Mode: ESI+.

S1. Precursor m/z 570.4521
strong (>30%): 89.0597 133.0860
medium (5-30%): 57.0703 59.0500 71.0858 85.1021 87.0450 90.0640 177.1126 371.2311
Ion C29H64NO9+, likely [M+NH4]+ of C29H60O9; structure open. Class: Organooxygen compounds. RT = 5.6 min.
Annotated peaks: 57.0703 = C4H9+; 59.0500 = C3H7O+; 71.0858 = C5H11+; 85.1021 = C6H13+; 87.0450 = C4H7O2+; 89.0597 = C4H9O2+; 133.0860 = C6H13O3+; 177.1126 = C8H17O4+
Chance of each structure for C29H60O9 [M+NH4]+: 22% CCCCCCCCCCCCCOCCOCCOCCOCCOCCOCCOCCOCCO; 15% CCCCCCCCCCCC(C)OCCOCCOCCOCCOCCOCCOCCOCCO; 63% none of these

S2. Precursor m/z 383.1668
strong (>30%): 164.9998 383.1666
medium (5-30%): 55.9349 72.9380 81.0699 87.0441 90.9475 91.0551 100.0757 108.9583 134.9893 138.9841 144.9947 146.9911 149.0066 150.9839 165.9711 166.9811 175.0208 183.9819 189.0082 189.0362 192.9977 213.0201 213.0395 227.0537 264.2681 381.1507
Likely iron adduct ion: FeC14H35N2O4S+. RT = 5.6 min

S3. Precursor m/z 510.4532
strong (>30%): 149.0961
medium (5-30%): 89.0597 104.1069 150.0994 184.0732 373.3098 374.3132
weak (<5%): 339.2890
Fragments with one fitting formula: 104.1069 C5H14NO+, 89.0597 C4H9O2+. Ranked ion formulas (unconfirmed): C31H60NO4+ (score 0.34, explains 76%). RT = 5.6 min

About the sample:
Source: Mus musculus
Instrument: Q-Exactive
Preparation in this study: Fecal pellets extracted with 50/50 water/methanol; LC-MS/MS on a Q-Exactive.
Run details: extract: 50/50 water/methanol; latitude and longitude as deposited: 32.84 N, 117.26 W; setting: On counter; medium: high-fat diet; material: feces; time: collection 7; treatment: room air control; dose: 8 weeks; cage: 3; genotype: LDLR knockout
Data set: Mouse Fecal Metabolites
